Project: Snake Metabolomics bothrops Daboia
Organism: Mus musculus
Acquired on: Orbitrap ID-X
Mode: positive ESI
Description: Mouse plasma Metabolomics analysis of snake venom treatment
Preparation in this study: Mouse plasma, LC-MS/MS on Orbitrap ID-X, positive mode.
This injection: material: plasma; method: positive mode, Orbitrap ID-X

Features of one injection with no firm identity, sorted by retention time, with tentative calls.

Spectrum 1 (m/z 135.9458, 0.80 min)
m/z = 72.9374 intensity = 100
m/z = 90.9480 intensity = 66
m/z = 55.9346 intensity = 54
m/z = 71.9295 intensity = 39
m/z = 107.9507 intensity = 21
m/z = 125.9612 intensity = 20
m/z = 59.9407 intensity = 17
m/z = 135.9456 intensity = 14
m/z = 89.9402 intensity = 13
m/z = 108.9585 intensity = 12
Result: Likely inorganic or metal-containing ion.

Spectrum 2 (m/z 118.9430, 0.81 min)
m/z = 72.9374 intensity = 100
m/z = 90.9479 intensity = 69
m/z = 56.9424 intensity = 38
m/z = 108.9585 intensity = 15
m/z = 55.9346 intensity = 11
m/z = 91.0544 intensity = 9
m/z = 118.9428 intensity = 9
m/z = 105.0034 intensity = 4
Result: Likely inorganic or metal-containing ion.

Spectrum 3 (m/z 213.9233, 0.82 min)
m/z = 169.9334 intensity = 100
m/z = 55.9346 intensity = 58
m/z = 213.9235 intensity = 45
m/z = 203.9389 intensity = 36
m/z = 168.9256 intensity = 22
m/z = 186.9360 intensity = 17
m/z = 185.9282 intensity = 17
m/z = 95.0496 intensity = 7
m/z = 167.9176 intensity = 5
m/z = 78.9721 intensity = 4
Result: Likely inorganic or metal-containing ion.

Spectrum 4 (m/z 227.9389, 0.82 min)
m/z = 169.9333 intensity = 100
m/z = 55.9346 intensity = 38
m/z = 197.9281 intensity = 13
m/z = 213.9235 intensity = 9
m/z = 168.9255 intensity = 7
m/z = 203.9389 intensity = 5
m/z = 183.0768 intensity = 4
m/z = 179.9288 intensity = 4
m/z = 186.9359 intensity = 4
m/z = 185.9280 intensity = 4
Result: Likely inorganic or metal-containing ion.

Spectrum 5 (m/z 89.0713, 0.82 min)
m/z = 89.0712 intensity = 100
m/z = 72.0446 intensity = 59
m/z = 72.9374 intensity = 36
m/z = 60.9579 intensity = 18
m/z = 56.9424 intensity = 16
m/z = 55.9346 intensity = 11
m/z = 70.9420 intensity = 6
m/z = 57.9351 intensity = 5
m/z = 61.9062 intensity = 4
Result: C3H9N2O+; most likely C3H8N2O as [M+H]+. No structure assigned.

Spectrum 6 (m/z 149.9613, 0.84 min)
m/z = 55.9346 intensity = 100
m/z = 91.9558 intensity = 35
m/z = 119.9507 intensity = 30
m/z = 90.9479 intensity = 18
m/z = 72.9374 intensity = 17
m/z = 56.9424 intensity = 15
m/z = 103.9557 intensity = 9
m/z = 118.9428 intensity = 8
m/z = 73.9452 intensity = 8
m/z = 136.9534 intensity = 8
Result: Likely inorganic or metal-containing ion.

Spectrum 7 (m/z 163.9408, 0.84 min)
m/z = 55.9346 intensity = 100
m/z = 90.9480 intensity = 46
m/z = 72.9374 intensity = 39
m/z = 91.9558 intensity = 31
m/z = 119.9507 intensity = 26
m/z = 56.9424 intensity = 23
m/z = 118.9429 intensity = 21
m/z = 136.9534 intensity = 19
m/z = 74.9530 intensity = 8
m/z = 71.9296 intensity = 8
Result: Likely inorganic or metal-containing ion.

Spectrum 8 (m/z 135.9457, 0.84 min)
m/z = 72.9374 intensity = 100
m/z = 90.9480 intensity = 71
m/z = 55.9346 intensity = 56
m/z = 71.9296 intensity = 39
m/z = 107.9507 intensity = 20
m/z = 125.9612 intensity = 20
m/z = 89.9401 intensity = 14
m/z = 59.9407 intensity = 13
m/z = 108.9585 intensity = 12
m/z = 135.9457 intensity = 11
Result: Likely inorganic or metal-containing ion.

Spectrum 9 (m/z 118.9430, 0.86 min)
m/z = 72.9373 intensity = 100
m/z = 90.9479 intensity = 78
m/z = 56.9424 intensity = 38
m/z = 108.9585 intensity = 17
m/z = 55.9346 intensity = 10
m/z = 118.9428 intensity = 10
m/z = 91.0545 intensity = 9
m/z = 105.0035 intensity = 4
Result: Likely inorganic or metal-containing ion.

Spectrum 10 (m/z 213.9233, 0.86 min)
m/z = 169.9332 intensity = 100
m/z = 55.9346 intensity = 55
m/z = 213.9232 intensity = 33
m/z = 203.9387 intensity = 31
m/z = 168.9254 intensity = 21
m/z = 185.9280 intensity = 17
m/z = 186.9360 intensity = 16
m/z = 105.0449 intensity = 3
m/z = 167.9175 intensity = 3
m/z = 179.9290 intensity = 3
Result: Likely inorganic or metal-containing ion.

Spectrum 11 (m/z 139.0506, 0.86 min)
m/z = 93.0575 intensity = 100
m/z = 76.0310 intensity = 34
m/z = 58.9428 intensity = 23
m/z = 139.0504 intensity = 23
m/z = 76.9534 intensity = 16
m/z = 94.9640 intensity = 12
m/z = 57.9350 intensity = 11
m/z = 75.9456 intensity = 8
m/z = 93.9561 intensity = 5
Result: C6H7N2O2+; most likely C6H6N2O2 as [M+H]+. No structure assigned.

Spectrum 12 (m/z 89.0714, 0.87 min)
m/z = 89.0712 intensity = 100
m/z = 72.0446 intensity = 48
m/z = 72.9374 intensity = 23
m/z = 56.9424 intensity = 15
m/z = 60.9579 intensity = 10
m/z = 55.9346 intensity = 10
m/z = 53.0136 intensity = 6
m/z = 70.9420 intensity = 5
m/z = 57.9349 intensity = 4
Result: C3H9N2O+; most likely C3H8N2O as [M+H]+. No structure assigned.

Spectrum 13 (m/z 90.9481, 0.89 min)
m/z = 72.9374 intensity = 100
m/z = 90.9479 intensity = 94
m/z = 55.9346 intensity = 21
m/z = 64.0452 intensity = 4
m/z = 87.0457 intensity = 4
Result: Likely inorganic or metal-containing ion.

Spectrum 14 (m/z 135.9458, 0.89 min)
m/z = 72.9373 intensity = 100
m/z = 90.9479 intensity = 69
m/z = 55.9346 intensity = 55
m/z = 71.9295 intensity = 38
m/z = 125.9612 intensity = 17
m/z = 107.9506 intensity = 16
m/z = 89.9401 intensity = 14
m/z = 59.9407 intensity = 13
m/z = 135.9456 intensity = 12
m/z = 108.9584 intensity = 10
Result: Likely inorganic or metal-containing ion.

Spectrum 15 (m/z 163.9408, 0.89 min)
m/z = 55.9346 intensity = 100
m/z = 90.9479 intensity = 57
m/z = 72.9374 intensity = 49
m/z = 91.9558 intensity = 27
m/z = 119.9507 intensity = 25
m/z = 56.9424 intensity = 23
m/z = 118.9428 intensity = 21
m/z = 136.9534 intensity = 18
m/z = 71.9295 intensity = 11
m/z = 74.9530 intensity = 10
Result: Likely inorganic or metal-containing ion.

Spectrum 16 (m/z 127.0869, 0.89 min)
m/z = 84.0810 intensity = 100 label = C5H10N+ (loss of HNCO)
m/z = 56.0497 intensity = 37 label = C3H6N+ (loss of C3H5NO)
m/z = 127.0869 intensity = 27 label = precursor
m/z = 116.9664 intensity = 13
m/z = 57.0701 intensity = 10 label = C4H9+ (loss of C2H2N2O)
m/z = 67.0544 intensity = 7 label = C5H7+ (loss of CH4N2O)
m/z = 97.0079 intensity = 7
m/z = 90.9034 intensity = 5
m/z = 99.0035 intensity = 5
m/z = 80.9453 intensity = 4
Result: C6H11N2O+; most likely C6H10N2O as [M+H]+. No structure assigned.
Candidates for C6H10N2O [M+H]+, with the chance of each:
- 14% C=CC1NC(=O)NC1C (in silico)
- 10% 4-ethyl-5,6-dihydro-1H-pyrimidin-2-one, CCC1=NC(=O)NCC1
- 6% 5-ethyl-3,4-dihydro-1H-pyrimidin-2-one, CCC1=CNC(=O)NC1
- 4% 5-ethyl-4-methyl-1,3-oxazol-2-amine, CCc1oc(N)nc1C
- 4% 4-ethyl-5-methyl-1,3-oxazol-2-amine, CCc1nc(N)oc1C
- 62% not listed

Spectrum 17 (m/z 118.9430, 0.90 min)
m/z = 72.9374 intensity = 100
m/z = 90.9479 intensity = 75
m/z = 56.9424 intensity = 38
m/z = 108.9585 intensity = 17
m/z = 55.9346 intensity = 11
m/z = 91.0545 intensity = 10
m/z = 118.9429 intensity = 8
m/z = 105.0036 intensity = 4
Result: Likely inorganic or metal-containing ion.

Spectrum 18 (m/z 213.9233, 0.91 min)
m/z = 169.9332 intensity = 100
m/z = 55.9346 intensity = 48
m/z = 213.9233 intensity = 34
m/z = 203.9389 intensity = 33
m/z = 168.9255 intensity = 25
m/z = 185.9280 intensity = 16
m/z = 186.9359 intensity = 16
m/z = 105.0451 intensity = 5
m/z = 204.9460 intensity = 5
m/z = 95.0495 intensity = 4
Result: Likely inorganic or metal-containing ion.

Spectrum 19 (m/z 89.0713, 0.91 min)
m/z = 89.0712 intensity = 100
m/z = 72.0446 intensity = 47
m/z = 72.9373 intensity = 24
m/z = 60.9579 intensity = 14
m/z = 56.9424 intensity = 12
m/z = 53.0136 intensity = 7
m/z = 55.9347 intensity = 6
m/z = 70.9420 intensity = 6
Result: C3H9N2O+; most likely C3H8N2O as [M+H]+. No structure assigned.

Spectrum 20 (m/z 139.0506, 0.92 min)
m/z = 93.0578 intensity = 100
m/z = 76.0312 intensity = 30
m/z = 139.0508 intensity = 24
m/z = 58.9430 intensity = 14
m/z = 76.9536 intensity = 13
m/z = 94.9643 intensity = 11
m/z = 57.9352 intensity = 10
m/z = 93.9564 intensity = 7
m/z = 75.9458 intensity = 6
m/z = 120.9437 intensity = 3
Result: C6H7N2O2+; most likely C6H6N2O2 as [M+H]+. No structure assigned.

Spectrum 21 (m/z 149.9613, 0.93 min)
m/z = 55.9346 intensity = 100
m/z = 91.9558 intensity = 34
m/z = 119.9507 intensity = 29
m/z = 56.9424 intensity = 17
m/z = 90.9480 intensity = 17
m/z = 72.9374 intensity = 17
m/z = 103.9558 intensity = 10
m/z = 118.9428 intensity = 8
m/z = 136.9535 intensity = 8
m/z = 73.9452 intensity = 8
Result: Likely inorganic or metal-containing ion.

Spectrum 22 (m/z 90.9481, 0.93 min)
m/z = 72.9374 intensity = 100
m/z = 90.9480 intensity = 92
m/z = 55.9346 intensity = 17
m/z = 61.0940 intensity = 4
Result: Likely inorganic or metal-containing ion. A better scan would help confirm this.

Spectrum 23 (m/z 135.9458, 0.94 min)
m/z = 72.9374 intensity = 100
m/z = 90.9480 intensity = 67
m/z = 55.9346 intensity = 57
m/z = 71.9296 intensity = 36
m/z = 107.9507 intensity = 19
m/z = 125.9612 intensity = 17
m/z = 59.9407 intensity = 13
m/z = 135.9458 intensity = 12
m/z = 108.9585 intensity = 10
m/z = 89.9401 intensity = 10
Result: Likely inorganic or metal-containing ion.

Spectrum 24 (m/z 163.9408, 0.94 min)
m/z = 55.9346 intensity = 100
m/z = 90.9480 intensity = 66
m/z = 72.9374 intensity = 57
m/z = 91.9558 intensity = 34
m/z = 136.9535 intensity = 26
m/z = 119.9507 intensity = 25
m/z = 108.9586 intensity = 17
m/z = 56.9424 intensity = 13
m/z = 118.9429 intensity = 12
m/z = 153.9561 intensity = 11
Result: Likely inorganic or metal-containing ion.

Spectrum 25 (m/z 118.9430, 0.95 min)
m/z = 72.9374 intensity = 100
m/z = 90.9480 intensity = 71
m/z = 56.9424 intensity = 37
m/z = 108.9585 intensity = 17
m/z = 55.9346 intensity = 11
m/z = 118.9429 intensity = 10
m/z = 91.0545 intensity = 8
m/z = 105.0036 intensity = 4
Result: Likely inorganic or metal-containing ion.

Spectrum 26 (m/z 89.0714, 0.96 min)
m/z = 89.0712 intensity = 100 label = precursor
m/z = 72.0446 intensity = 58 label = C3H6NO+ (loss of NH3)
m/z = 72.9374 intensity = 22
m/z = 60.9579 intensity = 12
m/z = 56.9424 intensity = 10
m/z = 55.9346 intensity = 10
m/z = 70.9421 intensity = 5
m/z = 53.0137 intensity = 4
m/z = 78.9072 intensity = 4
m/z = 57.9351 intensity = 4
Result: C3H9N2O+; most likely C3H8N2O as [M+H]+. No structure assigned.
Candidates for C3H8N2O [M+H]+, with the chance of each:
- 15% 1,1-Dimethylurea, CN(C)C(N)=O
- 8% ethylurea, CCNC(N)=O
- 6% alaninamide, CC(N)C(N)=O
- 5% beta-alaninamide, NCCC(N)=O
- 66% not listed

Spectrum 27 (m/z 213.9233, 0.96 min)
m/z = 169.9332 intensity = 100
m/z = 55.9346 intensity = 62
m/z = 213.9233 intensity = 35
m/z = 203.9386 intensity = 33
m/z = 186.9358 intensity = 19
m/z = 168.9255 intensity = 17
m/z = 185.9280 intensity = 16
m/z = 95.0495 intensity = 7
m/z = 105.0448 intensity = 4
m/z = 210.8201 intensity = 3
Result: Likely inorganic or metal-containing ion.

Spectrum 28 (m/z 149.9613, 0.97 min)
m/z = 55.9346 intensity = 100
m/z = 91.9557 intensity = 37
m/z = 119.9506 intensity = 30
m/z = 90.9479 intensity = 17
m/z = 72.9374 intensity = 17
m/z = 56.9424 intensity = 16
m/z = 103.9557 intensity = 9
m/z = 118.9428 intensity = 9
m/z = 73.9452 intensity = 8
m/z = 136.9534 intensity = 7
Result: Likely inorganic or metal-containing ion.

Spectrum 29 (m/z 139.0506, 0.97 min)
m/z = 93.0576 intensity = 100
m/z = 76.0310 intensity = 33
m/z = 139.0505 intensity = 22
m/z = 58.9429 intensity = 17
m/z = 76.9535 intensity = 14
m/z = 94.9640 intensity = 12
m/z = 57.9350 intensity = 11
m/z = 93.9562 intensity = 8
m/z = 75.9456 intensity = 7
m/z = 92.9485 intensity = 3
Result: C6H7N2O2+; most likely C6H6N2O2 as [M+H]+. No structure assigned.

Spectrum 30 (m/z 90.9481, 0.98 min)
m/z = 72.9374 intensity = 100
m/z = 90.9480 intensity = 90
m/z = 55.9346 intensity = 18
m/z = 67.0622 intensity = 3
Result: Likely inorganic or metal-containing ion. A better scan would help confirm this.

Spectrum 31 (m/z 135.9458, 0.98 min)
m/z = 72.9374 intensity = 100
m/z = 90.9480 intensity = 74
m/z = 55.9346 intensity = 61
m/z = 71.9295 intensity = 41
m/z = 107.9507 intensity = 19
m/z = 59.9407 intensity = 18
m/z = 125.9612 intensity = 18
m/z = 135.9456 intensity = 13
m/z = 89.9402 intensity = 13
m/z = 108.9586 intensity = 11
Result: Likely inorganic or metal-containing ion.

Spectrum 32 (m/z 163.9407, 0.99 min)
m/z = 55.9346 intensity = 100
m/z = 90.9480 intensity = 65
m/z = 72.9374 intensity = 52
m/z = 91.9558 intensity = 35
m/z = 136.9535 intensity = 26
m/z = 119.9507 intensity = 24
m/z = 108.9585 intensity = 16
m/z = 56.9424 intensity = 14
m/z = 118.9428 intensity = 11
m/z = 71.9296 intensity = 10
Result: Likely inorganic or metal-containing ion.

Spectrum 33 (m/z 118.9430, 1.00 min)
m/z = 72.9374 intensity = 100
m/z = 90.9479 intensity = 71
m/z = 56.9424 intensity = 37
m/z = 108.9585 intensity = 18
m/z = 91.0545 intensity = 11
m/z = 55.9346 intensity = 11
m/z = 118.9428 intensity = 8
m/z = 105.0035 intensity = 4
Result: Likely inorganic or metal-containing ion.

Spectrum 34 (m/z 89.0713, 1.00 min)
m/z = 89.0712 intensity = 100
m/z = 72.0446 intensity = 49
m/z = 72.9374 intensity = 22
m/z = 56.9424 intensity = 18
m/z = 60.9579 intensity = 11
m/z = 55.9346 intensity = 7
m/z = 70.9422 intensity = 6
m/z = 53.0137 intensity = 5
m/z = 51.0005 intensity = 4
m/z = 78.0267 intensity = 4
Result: C3H9N2O+; most likely C3H8N2O as [M+H]+. No structure assigned.
